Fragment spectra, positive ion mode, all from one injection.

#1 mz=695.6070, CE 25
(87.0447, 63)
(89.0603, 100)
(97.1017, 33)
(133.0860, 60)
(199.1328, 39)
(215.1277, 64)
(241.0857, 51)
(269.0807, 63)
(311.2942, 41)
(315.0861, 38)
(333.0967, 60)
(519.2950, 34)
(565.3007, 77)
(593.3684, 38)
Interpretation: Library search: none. Formula: undetermined. Small ions: 97.1017 C7H13+, 89.0603 C4H9O2+, 87.0447 C4H7O2+. Often a marker: 89.0603 (polyethylene glycol unit); isomers are possible.

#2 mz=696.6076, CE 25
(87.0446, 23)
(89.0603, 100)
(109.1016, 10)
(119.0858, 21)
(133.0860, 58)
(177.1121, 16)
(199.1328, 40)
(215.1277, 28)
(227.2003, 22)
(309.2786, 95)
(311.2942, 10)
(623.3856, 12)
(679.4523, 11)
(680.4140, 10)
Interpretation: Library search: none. Formula: undetermined. Small ions: 109.1016 C8H13+, 89.0603 C4H9O2+, 87.0446 C4H7O2+. Often a marker: 89.0603 (polyethylene glycol unit); isomers are possible.

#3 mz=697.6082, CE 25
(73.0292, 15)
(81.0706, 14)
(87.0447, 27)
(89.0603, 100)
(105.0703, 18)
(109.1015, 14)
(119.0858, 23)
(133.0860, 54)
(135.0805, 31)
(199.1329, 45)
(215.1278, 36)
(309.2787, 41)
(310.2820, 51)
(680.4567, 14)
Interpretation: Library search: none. Formula: undetermined. Small ions: 109.1015 C8H13+, 105.0703 C8H9+, 89.0603 C4H9O2+, 87.0447 C4H7O2+, 81.0706 C6H9+, 73.0292 C3H5O2+. Often a marker: 89.0603 (polyethylene glycol unit); isomers are possible.

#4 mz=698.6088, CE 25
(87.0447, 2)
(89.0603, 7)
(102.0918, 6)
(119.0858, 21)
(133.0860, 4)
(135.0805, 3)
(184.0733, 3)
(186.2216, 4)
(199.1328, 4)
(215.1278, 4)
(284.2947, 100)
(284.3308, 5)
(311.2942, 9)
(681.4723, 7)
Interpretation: Ion formula probably C45H80NO4+. This spectrum alone may not be enough to confirm it.

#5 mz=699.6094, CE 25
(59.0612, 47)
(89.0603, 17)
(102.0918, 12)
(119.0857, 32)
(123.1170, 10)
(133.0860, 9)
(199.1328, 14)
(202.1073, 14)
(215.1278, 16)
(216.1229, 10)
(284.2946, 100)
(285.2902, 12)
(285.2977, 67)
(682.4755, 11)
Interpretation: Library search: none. Formula: undetermined. Small ions: 102.0918 C5H12NO+, 89.0603 C4H9O2+, 59.0612 C2H7N2+. Often a marker: 89.0603 (polyethylene glycol unit); isomers are possible.

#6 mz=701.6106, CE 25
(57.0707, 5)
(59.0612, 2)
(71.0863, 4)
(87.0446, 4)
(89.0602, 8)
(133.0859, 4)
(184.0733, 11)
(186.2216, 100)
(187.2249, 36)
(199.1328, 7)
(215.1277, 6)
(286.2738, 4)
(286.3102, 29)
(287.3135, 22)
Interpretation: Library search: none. Formula: undetermined. Small ions: 89.0602 C4H9O2+, 57.0707 C4H9+.

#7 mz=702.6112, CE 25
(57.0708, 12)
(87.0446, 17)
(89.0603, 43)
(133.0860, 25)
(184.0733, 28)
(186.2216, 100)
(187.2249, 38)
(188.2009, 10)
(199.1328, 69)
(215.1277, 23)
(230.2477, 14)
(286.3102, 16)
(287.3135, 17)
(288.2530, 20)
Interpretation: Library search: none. Formula: undetermined. Small ions: 89.0603 C4H9O2+, 87.0446 C4H7O2+. Often a marker: 89.0603 (polyethylene glycol unit); isomers are possible.

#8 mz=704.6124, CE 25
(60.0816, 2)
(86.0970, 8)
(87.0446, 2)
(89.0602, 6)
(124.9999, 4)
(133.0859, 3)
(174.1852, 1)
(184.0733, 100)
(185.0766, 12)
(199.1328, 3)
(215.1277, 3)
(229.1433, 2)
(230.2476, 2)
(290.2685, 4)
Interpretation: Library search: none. Formula: undetermined. Small ions: 89.0602 C4H9O2+, 86.0970 C5H12N+.

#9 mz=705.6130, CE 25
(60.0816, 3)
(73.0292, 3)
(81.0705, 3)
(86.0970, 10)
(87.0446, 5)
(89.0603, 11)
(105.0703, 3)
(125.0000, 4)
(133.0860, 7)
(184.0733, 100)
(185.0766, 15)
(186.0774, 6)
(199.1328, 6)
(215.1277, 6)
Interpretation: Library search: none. Formula: undetermined. Small ions: 89.0603 C4H9O2+, 87.0446 C4H7O2+, 86.0970 C5H12N+.

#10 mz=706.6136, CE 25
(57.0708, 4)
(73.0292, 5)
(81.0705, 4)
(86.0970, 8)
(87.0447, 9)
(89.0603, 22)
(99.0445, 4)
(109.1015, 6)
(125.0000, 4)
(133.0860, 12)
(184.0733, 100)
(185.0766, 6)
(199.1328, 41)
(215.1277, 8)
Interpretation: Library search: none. Formula: undetermined. Small ions: 109.1015 C8H13+, 89.0603 C4H9O2+, 87.0447 C4H7O2+, 86.0970 C5H12N+, 73.0292 C3H5O2+. Often a marker: 89.0603 (polyethylene glycol unit); isomers are possible.

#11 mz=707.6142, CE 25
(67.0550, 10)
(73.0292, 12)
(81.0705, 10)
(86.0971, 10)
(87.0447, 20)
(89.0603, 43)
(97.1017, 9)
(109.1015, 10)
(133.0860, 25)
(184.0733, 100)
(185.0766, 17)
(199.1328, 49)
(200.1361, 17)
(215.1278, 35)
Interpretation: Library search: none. Formula: undetermined. Small ions: 109.1015 C8H13+, 97.1017 C7H13+, 89.0603 C4H9O2+, 87.0447 C4H7O2+, 86.0971 C5H12N+, 81.0705 C6H9+, 73.0292 C3H5O2+, 67.0550 C5H7+. Often a marker: 89.0603 (polyethylene glycol unit); isomers are possible.

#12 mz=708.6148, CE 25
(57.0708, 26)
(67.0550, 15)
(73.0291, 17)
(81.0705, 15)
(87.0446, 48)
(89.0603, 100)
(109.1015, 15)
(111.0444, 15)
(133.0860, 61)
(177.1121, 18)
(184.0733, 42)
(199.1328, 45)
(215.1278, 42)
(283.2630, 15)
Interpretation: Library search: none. Formula: undetermined. Small ions: 111.0444 C6H7O2+, 109.1015 C8H13+, 89.0603 C4H9O2+, 87.0446 C4H7O2+, 81.0705 C6H9+, 73.0291 C3H5O2+, 67.0550 C5H7+. Often a marker: 89.0603 (polyethylene glycol unit); isomers are possible.

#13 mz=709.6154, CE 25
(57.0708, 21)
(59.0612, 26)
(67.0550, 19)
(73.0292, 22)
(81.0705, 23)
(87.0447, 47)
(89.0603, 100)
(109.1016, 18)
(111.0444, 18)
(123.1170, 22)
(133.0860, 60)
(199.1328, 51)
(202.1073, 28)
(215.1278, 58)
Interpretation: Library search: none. Formula: undetermined. Small ions: 111.0444 C6H7O2+, 109.1016 C8H13+, 89.0603 C4H9O2+, 87.0447 C4H7O2+, 81.0705 C6H9+, 73.0292 C3H5O2+, 67.0550 C5H7+, 59.0612 C2H7N2+. Often a marker: 89.0603 (polyethylene glycol unit); isomers are possible.

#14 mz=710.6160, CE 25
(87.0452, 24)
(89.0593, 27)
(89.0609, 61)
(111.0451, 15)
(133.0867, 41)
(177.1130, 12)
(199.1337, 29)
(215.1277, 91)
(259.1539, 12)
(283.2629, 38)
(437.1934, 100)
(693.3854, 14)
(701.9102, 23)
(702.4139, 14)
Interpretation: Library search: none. Formula: undetermined. Small ions: 111.0451 C6H7O2+.

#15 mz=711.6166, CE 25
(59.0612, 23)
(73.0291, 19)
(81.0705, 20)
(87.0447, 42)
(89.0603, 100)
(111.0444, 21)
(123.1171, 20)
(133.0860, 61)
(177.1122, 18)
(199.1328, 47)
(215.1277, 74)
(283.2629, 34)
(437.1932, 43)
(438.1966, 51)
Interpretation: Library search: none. Formula: undetermined. Small ions: 111.0444 C6H7O2+, 89.0603 C4H9O2+, 87.0447 C4H7O2+, 81.0705 C6H9+, 73.0291 C3H5O2+, 59.0612 C2H7N2+. Often a marker: 89.0603 (polyethylene glycol unit); isomers are possible.

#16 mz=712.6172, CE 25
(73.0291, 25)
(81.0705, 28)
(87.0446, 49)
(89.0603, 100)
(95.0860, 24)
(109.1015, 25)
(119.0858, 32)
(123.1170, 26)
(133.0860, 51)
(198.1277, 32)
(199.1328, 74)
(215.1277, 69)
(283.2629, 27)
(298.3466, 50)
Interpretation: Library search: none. Formula: undetermined. Small ions: 109.1015 C8H13+, 95.0860 C7H11+, 89.0603 C4H9O2+, 87.0446 C4H7O2+, 81.0705 C6H9+, 73.0291 C3H5O2+. Often a marker: 89.0603 (polyethylene glycol unit); isomers are possible.

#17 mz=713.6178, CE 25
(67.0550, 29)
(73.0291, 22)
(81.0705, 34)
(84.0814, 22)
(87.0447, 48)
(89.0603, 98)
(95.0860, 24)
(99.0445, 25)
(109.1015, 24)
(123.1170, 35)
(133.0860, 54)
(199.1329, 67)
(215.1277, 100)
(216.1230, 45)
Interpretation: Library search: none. Formula: undetermined. Small ions: 109.1015 C8H13+, 99.0445 C5H7O2+, 95.0860 C7H11+, 89.0603 C4H9O2+, 87.0447 C4H7O2+, 84.0814 C5H10N+, 81.0705 C6H9+, 73.0291 C3H5O2+, 67.0550 C5H7+. Often a marker: 89.0603 (polyethylene glycol unit), 84.0814 (lysine or pipecolate immonium); isomers are possible.

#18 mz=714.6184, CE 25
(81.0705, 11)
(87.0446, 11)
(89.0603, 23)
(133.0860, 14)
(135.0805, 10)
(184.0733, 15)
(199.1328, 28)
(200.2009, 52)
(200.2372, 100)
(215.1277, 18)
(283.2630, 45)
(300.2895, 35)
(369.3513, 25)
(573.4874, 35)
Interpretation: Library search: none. Formula: undetermined. Small ions: 89.0603 C4H9O2+, 87.0446 C4H7O2+, 81.0705 C6H9+. Often a marker: 89.0603 (polyethylene glycol unit); isomers are possible.

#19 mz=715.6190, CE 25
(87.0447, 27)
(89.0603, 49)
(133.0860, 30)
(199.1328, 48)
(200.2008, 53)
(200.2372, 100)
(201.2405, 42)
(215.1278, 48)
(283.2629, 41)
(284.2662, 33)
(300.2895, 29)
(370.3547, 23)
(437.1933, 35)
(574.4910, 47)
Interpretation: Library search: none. Formula: undetermined. Small ions: 89.0603 C4H9O2+, 87.0447 C4H7O2+. Often a marker: 89.0603 (polyethylene glycol unit); isomers are possible.

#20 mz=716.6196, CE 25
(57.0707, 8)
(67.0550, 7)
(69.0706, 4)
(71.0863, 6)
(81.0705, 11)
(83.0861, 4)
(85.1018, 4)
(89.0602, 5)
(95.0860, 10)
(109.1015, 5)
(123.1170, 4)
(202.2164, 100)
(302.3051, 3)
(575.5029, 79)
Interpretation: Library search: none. Formula: undetermined. Small ions: 109.1015 C8H13+, 95.0860 C7H11+, 89.0602 C4H9O2+, 81.0705 C6H9+, 71.0863 C5H11+, 67.0550 C5H7+, 57.0707 C4H9+.

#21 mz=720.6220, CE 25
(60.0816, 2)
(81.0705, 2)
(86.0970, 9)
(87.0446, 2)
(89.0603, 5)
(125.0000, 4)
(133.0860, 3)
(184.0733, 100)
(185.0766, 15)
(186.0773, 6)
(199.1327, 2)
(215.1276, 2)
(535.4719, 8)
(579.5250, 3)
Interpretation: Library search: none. Formula: undetermined. Small ions: 89.0603 C4H9O2+, 86.0970 C5H12N+.

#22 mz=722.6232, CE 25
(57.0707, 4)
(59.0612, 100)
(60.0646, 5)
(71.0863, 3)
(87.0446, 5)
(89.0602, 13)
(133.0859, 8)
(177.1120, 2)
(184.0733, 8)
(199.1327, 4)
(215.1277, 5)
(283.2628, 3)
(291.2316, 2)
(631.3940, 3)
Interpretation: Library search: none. Formula: undetermined. Small ions: 89.0602 C4H9O2+, 59.0612 C2H7N2+.

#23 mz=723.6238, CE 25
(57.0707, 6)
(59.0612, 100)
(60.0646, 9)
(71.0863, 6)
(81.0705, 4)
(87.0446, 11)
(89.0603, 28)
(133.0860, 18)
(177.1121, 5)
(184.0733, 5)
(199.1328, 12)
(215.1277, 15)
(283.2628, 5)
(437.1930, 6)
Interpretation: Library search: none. Formula: undetermined. Small ions: 89.0603 C4H9O2+, 87.0446 C4H7O2+, 71.0863 C5H11+, 59.0612 C2H7N2+, 57.0707 C4H9+. Often a marker: 89.0603 (polyethylene glycol unit); isomers are possible.

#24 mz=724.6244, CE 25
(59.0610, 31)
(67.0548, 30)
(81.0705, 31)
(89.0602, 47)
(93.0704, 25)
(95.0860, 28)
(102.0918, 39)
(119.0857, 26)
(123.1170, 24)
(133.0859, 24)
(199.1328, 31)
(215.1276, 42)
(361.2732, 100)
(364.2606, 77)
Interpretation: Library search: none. Formula: undetermined. Small ions: 102.0918 C5H12NO+, 95.0860 C7H11+, 93.0704 C7H9+, 89.0602 C4H9O2+, 81.0705 C6H9+, 67.0548 C5H7+, 59.0610 C2H7N2+. Often a marker: 89.0602 (polyethylene glycol unit); isomers are possible.

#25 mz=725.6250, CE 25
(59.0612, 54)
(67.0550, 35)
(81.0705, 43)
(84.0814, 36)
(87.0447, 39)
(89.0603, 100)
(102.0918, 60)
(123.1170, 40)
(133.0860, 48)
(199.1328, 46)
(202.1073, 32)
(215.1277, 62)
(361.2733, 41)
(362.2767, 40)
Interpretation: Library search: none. Formula: undetermined. Small ions: 102.0918 C5H12NO+, 89.0603 C4H9O2+, 87.0447 C4H7O2+, 84.0814 C5H10N+, 81.0705 C6H9+, 67.0550 C5H7+, 59.0612 C2H7N2+. Often a marker: 89.0603 (polyethylene glycol unit), 84.0814 (lysine or pipecolate immonium); isomers are possible.

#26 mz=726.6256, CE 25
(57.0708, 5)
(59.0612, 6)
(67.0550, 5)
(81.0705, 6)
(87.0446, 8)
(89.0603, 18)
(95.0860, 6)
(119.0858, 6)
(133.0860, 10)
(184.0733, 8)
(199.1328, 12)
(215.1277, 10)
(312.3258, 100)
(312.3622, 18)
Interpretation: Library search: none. Formula: undetermined. Small ions: 95.0860 C7H11+, 89.0603 C4H9O2+, 87.0446 C4H7O2+, 81.0705 C6H9+, 59.0612 C2H7N2+. Often a marker: 89.0603 (polyethylene glycol unit); isomers are possible.

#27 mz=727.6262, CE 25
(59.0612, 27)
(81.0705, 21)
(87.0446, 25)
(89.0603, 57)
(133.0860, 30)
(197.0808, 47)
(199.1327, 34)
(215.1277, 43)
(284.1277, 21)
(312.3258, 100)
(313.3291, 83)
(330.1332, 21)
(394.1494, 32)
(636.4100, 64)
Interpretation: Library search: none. Formula: undetermined. Small ions: 89.0603 C4H9O2+, 87.0446 C4H7O2+, 81.0705 C6H9+, 59.0612 C2H7N2+. Often a marker: 89.0603 (polyethylene glycol unit); isomers are possible.

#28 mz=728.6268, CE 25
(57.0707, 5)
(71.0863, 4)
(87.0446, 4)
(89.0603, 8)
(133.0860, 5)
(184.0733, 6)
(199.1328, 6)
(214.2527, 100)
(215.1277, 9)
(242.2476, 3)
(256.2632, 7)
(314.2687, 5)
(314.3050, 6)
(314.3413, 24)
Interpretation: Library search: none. Formula: undetermined. Small ions: 89.0603 C4H9O2+, 57.0707 C4H9+.

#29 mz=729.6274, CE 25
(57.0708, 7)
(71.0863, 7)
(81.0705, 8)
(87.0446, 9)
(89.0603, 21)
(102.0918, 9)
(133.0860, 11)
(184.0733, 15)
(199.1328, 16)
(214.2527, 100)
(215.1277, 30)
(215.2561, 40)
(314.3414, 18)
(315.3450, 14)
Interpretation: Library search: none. Formula: undetermined. Small ions: 102.0918 C5H12NO+, 89.0603 C4H9O2+, 87.0446 C4H7O2+, 81.0705 C6H9+, 71.0863 C5H11+. Often a marker: 89.0603 (polyethylene glycol unit); isomers are possible.

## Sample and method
Organism or sample type: Mus musculus
Mass spectrometer: Thermo Q Exactive Plus Orbitrap
Material: liver
Time: 12 weeks
Treatment: vehicle (PBS)
This injection: sample source: Liver; condition: PBS; chromatography: None (Direct infusion)
Project: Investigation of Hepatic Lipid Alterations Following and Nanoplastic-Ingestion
